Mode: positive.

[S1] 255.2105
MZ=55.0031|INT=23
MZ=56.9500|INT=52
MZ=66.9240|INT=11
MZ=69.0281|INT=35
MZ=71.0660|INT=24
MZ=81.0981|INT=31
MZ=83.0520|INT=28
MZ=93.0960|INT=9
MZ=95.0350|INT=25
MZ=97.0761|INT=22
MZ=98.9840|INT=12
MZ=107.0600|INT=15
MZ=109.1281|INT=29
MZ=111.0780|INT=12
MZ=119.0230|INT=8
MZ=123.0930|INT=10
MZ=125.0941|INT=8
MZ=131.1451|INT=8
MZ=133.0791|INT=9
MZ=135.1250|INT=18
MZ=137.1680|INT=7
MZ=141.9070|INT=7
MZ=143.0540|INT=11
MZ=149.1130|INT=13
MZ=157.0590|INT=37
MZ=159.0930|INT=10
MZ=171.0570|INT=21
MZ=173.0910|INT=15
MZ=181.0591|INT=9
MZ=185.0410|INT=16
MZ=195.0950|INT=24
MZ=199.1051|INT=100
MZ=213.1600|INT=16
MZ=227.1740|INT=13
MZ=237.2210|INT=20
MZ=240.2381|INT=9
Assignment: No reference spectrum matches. No formula scored well. It comes off at 861 s.

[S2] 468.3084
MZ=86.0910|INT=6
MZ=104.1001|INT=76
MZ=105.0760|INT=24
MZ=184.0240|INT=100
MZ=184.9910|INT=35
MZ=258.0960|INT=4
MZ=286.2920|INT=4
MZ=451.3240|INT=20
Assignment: Ion formula C22H47NO7P+; adduct and structure open. A better scan would help confirm this. Much of the strong signal is not assigned to this ion. It comes off at 863 s.

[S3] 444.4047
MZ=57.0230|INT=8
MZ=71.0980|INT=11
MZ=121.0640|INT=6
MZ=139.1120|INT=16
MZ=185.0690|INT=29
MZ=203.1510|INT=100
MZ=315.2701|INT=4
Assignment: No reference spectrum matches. Tentative formulas, best first: C26H54NO4+ 0.15. It comes off at 864 s.

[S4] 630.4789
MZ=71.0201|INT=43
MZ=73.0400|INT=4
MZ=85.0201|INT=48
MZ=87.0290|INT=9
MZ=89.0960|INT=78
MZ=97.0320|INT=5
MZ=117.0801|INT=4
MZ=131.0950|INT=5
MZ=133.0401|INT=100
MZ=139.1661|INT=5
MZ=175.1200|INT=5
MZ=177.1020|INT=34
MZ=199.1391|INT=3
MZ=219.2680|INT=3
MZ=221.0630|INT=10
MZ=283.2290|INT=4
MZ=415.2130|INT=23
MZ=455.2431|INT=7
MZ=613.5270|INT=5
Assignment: Ion formula C31H68NO11+; adduct and structure open. A better scan would help confirm this. Much of the strong signal is not assigned to this ion. It comes off at 864 s.

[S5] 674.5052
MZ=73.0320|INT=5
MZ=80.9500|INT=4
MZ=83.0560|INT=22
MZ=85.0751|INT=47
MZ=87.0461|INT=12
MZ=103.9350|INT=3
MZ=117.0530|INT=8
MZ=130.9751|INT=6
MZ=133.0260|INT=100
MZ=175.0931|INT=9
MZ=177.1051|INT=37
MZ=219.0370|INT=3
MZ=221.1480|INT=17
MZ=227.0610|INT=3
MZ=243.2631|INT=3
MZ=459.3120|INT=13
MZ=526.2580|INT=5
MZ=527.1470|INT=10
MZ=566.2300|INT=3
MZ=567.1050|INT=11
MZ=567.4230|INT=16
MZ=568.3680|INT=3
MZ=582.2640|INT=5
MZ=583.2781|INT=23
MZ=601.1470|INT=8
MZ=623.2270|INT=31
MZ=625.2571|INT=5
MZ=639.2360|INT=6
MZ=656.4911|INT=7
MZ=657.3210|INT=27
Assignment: Ion formula C33H72NO12+; adduct and structure open. A better scan would help confirm this. Much of the strong signal is not assigned to this ion. It comes off at 864 s.

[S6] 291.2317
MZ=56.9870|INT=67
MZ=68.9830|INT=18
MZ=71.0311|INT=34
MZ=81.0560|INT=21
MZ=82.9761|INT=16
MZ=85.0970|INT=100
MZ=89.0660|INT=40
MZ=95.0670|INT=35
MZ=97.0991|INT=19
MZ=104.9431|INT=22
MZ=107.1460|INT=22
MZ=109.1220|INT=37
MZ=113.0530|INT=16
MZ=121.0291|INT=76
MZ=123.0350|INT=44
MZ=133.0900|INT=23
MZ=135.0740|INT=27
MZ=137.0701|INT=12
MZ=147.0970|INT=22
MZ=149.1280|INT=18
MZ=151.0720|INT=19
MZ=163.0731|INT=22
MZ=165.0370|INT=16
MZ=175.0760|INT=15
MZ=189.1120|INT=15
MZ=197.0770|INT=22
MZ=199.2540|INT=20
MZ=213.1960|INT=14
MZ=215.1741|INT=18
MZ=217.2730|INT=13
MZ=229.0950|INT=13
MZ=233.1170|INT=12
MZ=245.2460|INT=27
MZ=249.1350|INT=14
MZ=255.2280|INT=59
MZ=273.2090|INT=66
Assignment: Best ion formula, uncertain: C19H31O2+. Much of the strong signal is not assigned to this ion. It comes off at 864 s.

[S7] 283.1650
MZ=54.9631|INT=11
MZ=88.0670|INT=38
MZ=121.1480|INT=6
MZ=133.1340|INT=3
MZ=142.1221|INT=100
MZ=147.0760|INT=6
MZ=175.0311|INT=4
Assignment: Best ion formula, uncertain: C14H23N2O4+. A better scan would help confirm this. Confidence 0.71. It comes off at 864 s.
Structure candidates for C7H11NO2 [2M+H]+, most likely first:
- 1-morpholin-4-ylprop-2-en-1-one, C=CC(=O)N1CCOCC1 0.24
- none of these 0.76
Annotated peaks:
- 147.0760 C5H11N2O3+
- 142.1221 C8H16NO+

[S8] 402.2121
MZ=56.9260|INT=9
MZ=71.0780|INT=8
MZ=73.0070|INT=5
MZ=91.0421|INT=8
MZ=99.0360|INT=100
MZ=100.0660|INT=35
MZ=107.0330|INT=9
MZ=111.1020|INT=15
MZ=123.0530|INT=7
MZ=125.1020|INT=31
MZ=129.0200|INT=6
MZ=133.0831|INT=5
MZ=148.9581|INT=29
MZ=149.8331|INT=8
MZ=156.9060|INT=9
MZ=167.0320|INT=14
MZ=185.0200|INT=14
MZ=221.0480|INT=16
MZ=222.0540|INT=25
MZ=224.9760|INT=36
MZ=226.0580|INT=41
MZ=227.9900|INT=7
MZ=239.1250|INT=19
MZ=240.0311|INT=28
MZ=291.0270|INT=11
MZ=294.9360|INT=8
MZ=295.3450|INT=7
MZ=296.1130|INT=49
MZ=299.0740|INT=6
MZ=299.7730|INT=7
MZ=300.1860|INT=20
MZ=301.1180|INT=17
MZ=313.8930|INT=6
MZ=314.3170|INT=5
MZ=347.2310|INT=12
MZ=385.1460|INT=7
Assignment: Best ion formula, uncertain: C19H32NO8+. A better scan would help confirm this. Much of the strong signal is not assigned to this ion. It comes off at 864 s.

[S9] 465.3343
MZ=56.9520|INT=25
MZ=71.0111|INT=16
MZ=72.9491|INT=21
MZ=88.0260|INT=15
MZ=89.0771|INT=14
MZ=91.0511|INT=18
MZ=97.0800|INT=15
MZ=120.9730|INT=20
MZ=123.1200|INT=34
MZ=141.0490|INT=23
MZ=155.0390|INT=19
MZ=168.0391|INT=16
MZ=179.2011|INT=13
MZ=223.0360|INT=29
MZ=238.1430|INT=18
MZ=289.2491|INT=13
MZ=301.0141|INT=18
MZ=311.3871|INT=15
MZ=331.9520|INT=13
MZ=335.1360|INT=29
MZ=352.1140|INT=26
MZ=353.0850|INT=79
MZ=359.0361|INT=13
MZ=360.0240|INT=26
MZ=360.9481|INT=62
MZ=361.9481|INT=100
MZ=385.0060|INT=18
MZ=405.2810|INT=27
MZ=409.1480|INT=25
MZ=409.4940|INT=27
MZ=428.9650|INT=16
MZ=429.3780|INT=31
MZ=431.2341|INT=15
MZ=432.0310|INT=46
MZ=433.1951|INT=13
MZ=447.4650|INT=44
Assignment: Best ion formula, uncertain: C26H50KO4+. This ion alone may not settle the call. It comes off at 864 s.

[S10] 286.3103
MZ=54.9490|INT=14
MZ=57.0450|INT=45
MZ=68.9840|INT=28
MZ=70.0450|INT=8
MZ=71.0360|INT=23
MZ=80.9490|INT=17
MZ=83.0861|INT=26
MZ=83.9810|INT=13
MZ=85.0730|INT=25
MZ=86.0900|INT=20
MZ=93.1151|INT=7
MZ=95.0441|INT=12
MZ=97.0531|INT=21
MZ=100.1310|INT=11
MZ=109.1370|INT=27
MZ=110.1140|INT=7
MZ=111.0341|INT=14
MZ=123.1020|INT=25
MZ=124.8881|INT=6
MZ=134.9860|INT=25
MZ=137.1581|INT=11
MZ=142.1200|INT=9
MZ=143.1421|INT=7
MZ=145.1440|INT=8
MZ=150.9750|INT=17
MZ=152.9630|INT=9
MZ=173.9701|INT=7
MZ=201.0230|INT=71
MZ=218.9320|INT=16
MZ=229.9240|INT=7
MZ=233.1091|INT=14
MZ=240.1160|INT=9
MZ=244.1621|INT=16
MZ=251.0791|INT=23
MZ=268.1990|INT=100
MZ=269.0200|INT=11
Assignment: Best ion formula, uncertain: C18H40NO+. Much of the strong signal is not assigned to this ion. It comes off at 864 s.

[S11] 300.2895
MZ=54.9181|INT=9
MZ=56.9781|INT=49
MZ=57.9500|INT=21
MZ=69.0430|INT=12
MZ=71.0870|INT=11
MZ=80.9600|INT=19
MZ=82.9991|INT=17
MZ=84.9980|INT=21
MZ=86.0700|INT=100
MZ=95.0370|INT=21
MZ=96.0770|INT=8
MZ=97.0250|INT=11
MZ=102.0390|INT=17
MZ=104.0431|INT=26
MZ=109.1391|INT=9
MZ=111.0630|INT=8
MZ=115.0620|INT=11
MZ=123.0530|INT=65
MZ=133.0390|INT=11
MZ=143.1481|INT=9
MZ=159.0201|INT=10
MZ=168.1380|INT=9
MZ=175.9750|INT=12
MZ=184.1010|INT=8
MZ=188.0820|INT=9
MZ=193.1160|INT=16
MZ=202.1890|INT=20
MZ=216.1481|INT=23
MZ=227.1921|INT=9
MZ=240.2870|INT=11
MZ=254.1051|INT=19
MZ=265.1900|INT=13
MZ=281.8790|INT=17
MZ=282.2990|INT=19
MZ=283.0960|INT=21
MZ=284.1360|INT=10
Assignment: Best ion formula, uncertain: C18H38NO2+. Much of the strong signal is not assigned to this ion. It comes off at 864 s.

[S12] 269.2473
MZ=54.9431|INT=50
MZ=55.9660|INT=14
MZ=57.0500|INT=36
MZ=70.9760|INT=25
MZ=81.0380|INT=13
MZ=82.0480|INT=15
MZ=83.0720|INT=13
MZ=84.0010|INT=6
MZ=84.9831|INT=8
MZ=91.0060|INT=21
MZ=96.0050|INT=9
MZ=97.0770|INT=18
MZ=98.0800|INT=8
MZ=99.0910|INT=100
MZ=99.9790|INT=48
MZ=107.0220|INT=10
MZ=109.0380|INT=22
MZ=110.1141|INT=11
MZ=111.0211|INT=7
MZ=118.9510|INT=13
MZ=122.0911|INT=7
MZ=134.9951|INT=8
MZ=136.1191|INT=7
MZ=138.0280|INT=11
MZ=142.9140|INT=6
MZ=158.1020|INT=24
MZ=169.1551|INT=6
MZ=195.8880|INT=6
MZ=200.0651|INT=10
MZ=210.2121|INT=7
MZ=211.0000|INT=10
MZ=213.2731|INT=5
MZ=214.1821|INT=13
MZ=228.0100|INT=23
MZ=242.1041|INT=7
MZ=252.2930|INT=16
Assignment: Best ion formula, uncertain: C17H33O2+. A better scan would help confirm this. Much of the strong signal is not assigned to this ion. It comes off at 864 s.

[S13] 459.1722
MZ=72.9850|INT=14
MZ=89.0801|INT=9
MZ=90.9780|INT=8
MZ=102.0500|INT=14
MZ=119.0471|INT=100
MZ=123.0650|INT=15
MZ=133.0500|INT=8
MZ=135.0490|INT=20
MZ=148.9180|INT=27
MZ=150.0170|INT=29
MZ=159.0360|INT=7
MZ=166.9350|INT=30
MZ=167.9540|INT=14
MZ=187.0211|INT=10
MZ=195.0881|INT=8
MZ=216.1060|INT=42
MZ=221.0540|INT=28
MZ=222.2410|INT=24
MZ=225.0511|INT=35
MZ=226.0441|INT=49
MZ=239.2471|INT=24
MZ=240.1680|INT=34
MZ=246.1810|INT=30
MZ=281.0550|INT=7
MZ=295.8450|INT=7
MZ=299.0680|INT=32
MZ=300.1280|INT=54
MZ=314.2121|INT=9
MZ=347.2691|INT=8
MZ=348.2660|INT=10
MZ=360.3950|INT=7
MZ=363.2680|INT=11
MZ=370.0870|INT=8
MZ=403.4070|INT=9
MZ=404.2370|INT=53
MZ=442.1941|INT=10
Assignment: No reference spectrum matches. No formula scored well. It comes off at 865 s.

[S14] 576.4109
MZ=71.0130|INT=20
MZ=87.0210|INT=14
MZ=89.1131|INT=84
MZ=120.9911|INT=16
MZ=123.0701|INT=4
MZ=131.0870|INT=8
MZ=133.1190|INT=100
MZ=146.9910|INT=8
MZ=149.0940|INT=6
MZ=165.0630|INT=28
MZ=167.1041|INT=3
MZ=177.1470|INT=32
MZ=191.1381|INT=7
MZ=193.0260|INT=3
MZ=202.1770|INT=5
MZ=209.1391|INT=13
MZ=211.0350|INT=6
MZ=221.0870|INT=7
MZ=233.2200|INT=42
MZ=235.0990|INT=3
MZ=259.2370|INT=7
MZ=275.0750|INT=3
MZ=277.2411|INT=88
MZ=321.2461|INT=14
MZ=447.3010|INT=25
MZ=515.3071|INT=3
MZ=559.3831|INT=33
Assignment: Ion formula C30H58NO9+; adduct and structure open. A better scan would help confirm this. It comes off at 865 s.

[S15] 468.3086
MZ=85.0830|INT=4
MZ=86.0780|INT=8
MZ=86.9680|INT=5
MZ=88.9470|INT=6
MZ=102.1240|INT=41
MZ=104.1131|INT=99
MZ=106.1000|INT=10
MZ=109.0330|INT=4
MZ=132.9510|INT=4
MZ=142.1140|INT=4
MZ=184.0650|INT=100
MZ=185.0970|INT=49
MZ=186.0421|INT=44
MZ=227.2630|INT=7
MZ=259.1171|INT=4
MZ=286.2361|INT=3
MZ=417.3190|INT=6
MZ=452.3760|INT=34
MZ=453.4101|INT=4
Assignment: Ion formula C22H47NO7P+; adduct and structure open. A better scan would help confirm this. Much of the strong signal is not assigned to this ion. It comes off at 865 s.

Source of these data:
Sample origin: Homo sapiens
Mass spectrometer: Orbitrap Eclipse
Preparation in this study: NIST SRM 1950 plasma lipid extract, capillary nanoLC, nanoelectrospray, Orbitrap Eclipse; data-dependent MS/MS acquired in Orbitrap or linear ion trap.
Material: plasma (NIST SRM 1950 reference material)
Method: MS/MS in quadrupole linear ion trap
Study: Maximizing MS/MS Acquisition for Lipidomics Using Capillary Separation and Orbitrap Tribrid Mass Spectrometer
Tags: lipidomics, nanoLC, tribrid instrument
